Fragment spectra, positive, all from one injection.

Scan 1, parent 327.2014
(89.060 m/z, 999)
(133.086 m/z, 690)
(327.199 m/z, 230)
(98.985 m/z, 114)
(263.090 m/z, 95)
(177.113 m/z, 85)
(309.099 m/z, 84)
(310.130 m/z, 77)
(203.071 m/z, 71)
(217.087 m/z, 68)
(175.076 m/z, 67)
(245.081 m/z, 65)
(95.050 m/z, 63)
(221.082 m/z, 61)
Fragment formulas: 133.086 C6H13O3+, 89.060 C4H9O2+. [M+H]+ of C14H30O8; a weak lead is heptaethylene glycol, OCCOCCOCCOCCOCCOCCOCCO or something close to it. Retention time: 189 s.
Structure candidates for C14H30O8 [M+H]+, most likely first: heptaethylene glycol, OCCOCCOCCOCCOCCOCCOCCO (0.13); none of these (0.87)

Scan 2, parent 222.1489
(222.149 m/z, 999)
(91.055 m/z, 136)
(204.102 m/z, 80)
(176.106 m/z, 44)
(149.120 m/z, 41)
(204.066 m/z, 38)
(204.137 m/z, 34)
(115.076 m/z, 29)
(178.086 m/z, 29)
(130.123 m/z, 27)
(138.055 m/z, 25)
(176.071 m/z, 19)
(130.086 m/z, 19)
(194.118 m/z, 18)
Losses from the precursor: C2H4 to 194.118, C2H6O to 176.106. Composition C13H20NO2+; not identified further. A better scan would help confirm this. Retention time: 180 s.

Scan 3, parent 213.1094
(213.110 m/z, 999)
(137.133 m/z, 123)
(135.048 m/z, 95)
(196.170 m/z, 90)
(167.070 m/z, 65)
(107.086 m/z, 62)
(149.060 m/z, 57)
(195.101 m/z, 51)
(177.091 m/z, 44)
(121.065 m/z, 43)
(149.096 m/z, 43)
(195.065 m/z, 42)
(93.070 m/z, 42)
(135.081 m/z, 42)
Composition C9H18NaO4+; not identified further. This ion alone may not settle the call. Retention time: 186 s.

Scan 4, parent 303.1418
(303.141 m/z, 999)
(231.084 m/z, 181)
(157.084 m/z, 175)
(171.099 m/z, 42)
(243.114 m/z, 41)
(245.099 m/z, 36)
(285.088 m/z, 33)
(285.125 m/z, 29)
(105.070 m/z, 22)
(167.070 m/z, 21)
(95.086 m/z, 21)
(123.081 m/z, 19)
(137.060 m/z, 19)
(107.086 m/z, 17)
Losses from the precursor: C5H8O4 to 171.099, C6H10O4 to 157.084. Tentative composition C12H24NaO7+. A better scan would help confirm this. Retention time: 187 s.

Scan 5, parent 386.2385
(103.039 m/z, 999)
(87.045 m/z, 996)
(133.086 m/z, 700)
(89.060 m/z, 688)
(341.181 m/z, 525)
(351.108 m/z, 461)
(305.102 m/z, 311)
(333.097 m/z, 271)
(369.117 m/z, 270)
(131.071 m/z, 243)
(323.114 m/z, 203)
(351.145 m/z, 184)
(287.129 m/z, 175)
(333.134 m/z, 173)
Losses from the precursor: C2H7N to 341.181. C16H36NO9+; most likely C16H32O9 as [M+NH4]+. No structure assigned. A better scan would help confirm this. Retention time: 202 s.
Structure candidates for C16H32O9 [M+NH4]+, most likely first: CCOC(=O)COCCOCCOCCOCCOCCOCCO (0.11); none of these (0.89)

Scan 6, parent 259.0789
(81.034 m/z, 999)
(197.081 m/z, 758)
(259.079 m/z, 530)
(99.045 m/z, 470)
Tentative composition C9H16NaO7+. This ion alone may not settle the call. Retention time: 175 s.

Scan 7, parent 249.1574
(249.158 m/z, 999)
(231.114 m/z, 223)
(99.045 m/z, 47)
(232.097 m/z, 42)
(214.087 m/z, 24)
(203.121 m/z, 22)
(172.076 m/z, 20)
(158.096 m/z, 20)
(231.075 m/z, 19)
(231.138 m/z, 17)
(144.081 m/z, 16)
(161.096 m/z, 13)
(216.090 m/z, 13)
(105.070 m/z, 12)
Composition C12H22N2NaO2+; not identified further. This ion alone may not settle the call. Retention time: 172 s.

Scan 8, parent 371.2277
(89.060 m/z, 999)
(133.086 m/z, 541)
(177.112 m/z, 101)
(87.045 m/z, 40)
Tentatively Octaethylene glycol, OCCOCCOCCOCCOCCOCCOCCOCCO (C16H34O9, [M+H]+). Retention time: 214 s.
Structure candidates for C16H34O9 [M+H]+, most likely first: Octaethylene glycol, OCCOCCOCCOCCOCCOCCOCCOCCO (0.64); none of these (0.36)

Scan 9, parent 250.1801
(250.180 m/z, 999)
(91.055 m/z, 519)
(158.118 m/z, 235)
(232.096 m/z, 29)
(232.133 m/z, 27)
C15H24NO2+; most likely C15H24NO2 as [M]+. No structure assigned. Retention time: 211 s.
Structure candidates, most likely first: C[N+](C)(CCCCCC(=O)O)Cc1ccccc1 as [M]+ (in silico) (0.21); 8-(benzylamino)octanoic acid, O=C(O)CCCCCCCNCc1ccccc1 as [M+H]+ (0.03); none of these (0.76)

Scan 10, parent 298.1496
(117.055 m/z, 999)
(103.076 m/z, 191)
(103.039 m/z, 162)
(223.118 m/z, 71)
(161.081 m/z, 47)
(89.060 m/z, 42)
Fragments: 223.118 C9H19O6+, 161.081 C7H13O4+, 117.055 C5H9O3+, 103.076 C5H11O2+, 103.039 C4H7O3+, 89.060 C4H9O2+. Tentatively COC(=O)COCCOCCOCCOCC(=O)O (C11H20O8, [M+NH4]+). Likely class: Carboxylic acids and derivatives. Retention time: 208 s.
Structure candidates for C11H20O8 [M+NH4]+, most likely first: COC(=O)COCCOCCOCCOCC(=O)O (0.57); none of these (0.43)

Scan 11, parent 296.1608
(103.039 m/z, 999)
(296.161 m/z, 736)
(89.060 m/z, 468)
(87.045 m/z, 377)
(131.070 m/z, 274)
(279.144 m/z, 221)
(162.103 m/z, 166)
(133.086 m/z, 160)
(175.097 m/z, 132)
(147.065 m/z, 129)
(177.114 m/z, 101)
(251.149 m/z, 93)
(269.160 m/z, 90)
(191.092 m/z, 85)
Tentative composition C14H22N3O4+. This spectrum alone may not be enough to confirm it. Retention time: 218 s.

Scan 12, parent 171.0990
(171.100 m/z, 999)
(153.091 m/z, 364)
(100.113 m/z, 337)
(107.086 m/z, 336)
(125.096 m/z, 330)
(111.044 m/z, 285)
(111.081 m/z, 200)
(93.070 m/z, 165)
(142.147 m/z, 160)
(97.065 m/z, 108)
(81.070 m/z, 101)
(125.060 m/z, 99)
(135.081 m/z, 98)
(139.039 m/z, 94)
Tentative composition C5H11N6O+. This spectrum alone may not be enough to confirm it. Retention time: 212 s.

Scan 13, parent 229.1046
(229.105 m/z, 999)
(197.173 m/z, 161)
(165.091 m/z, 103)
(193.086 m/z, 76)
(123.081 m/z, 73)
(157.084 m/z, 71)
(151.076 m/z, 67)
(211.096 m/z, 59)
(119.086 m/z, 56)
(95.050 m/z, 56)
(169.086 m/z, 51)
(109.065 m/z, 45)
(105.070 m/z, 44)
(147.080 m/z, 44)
Small ions: 119.086 C9H11+, 105.070 C8H9+. No formula scored well. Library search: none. Retention time: 192 s.

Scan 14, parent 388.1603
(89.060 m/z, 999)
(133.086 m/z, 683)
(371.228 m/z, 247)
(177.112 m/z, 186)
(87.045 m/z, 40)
C17H26NO9+; most likely C17H22O9 as [M+NH4]+. No structure assigned. Retention time: 221 s.

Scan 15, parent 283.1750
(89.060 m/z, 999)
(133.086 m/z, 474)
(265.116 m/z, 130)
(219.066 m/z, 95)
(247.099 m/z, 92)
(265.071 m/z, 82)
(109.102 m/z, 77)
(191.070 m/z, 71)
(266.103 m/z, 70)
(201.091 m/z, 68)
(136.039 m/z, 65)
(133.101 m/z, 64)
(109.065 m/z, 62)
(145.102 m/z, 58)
Small ions: 133.086 C6H13O3+, 109.102 C8H13+, 89.060 C4H9O2+. Candidate ion formulas, none certain: C12H27O7+ (46% of fragment height). Top candidate: [M+H]+ of C12H26O7. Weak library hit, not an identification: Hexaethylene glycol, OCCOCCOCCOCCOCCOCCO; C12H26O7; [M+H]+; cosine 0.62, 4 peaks. Retention time: 159 s.

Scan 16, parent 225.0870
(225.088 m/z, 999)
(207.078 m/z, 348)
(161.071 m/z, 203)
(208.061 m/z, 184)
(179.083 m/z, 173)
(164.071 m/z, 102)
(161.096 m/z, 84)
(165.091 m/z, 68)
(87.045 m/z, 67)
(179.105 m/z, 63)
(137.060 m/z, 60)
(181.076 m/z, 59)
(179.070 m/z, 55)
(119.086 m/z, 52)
Losses from the precursor: NH3 to 208.061, H2O to 207.078, CH2O2 to 179.083, CH2O2 + H2O to 161.071. C10H13N2O4+; most likely C10H12N2O4 as [M+H]+. No structure assigned. Retention time: 186 s.

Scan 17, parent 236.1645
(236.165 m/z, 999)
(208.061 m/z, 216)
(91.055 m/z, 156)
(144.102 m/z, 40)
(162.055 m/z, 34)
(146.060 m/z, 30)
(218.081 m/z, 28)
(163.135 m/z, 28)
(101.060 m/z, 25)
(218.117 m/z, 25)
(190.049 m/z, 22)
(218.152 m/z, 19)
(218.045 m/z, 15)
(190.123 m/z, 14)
Composition C14H22NO2+; not identified further. Retention time: 166 s.

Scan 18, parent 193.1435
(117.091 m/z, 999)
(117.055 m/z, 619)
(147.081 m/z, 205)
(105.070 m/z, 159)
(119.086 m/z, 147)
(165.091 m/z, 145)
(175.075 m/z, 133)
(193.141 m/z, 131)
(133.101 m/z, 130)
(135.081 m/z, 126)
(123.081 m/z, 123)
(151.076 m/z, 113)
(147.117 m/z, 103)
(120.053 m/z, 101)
Main product ions: 117.091 C6H13O2+, 105.070 C8H9+. C9H21O4+; most likely C9H20O4 as [M+H]+. No structure assigned. Retention time: 204 s.

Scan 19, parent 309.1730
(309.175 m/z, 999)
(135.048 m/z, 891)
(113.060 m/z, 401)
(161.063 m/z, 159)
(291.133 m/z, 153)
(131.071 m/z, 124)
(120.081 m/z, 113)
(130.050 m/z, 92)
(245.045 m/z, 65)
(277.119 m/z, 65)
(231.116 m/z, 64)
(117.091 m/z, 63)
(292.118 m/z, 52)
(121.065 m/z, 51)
Small ions: 131.071 C6H11O3+, 121.065 C8H9O+, 120.081 C8H10N+, 117.091 C6H13O2+. No formula scored well. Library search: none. Retention time: 203 s.

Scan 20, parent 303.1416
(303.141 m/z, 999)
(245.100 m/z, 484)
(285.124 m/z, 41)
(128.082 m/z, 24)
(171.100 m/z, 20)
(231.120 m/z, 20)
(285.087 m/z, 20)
C12H24NaO7+; most likely C12H24O7 as [M+Na]+. No structure assigned. A better scan would help confirm this. Retention time: 207 s.

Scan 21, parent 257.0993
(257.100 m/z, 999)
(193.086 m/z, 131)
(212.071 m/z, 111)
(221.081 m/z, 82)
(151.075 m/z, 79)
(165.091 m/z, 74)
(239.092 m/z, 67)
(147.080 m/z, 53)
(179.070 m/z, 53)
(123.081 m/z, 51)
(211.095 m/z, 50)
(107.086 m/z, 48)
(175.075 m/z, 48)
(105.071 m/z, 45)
Losses from the precursor: CH2O2 to 211.095. C10H18NaO6+; most likely C10H18O6 as [M+Na]+. No structure assigned. This ion alone may not settle the call. Retention time: 207 s.

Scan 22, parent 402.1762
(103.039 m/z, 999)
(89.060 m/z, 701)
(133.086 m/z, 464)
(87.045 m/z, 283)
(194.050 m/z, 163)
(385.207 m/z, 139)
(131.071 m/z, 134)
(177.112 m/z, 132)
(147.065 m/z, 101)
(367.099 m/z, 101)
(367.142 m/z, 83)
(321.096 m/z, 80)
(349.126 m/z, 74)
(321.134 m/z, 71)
Tentative composition C18H28NO9+. Retention time: 214 s.

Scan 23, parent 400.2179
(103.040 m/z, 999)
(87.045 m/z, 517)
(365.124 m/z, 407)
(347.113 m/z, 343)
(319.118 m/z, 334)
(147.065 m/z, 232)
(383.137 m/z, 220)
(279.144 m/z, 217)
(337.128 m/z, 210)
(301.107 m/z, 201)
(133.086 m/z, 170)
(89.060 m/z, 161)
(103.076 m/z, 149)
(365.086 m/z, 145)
C16H34NO10+; most likely C16H30O10 as [M+NH4]+. No structure assigned. Retention time: 204 s.

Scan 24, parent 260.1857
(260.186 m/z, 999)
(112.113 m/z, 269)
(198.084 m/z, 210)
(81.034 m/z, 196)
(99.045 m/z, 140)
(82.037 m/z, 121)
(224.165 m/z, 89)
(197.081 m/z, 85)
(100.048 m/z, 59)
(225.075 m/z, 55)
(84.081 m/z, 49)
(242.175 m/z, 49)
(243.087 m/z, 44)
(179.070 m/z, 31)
Losses from the precursor: H2O to 242.175, 2 H2O to 224.165. Tentative composition C13H26NO4+. Retention time: 164 s.

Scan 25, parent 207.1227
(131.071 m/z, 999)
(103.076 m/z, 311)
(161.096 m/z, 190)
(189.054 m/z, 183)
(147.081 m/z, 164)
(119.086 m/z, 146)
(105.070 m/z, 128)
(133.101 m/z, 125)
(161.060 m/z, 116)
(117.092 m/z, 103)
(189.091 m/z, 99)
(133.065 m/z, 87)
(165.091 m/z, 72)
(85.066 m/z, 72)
Tentative composition C9H19O5+. Retention time: 212 s.
Structure candidates for C9H18O5 [M+H]+, most likely first: 2-(2-hydroxypropoxy)propyl 2-hydroxypropanoate, CC(O)COC(C)COC(=O)C(C)O (0.13); CC(O)COCC(C)OC(=O)C(C)O (in silico) (0.05); none of these (0.82)

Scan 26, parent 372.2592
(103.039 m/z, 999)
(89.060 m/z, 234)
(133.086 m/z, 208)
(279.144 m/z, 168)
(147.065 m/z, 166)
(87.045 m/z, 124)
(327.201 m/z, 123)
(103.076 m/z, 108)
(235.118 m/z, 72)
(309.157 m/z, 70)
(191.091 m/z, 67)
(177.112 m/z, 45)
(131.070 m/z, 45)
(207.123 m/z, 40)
Losses from the precursor: C2H7N to 327.201. Fragment formulas: 327.201 C14H31O8+, 147.065 C6H11O4+, 133.086 C6H13O3+, 103.039 C4H7O3+, 89.060 C4H9O2+, 87.045 C4H7O2+. C16H38NO8+; most likely C16H34O8 as [M+NH4]+. No structure assigned. Retention time: 199 s.
Structure candidates for C16H34O8 [M+NH4]+, most likely first: CCOCCOCCOCCOCCOCCOCCOCCO (0.13); none of these (0.87)

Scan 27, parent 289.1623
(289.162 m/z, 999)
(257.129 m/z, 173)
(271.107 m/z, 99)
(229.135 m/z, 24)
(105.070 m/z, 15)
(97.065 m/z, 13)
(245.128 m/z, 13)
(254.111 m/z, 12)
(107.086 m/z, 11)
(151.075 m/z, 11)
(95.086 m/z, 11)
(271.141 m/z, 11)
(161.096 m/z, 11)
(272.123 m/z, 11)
Composition C12H26NaO6+; not identified further. This ion alone may not settle the call. Retention time: 223 s.

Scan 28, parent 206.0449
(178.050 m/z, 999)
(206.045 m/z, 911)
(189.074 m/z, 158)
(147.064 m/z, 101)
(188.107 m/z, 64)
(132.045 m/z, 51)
Losses from the precursor: CO to 178.050. Main product ions: 178.050 C9H8NO3+, 132.045 C8H6NO+. Likely xanthurenic acid, O=C(O)c1cc(O)c2cccc(O)c2n1 (C10H7NO4, [M+H]+). Retention time: 157 s.
Structure candidates for C10H7NO4 [M+H]+, most likely first: xanthurenic acid, O=C(O)c1cc(O)c2cccc(O)c2n1 (0.72); none of these (0.28)

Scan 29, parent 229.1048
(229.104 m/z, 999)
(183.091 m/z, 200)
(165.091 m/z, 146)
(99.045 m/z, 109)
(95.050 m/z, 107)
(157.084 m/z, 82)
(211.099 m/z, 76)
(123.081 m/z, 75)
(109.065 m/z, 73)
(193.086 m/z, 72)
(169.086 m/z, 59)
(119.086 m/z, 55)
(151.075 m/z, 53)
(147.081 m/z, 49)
Tentative composition C9H18NaO5+. This ion alone may not settle the call. Retention time: 222 s.

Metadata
Source given for the study: environmental samples
Instrument: Q Exactive
Preparation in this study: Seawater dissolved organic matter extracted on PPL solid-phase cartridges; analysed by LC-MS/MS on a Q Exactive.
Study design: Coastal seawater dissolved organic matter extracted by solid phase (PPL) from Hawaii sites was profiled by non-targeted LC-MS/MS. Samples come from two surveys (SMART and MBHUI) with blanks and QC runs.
Extract: PPL solid phase extraction
Material: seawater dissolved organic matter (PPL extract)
Setting: coastal survey (SMART)
Project: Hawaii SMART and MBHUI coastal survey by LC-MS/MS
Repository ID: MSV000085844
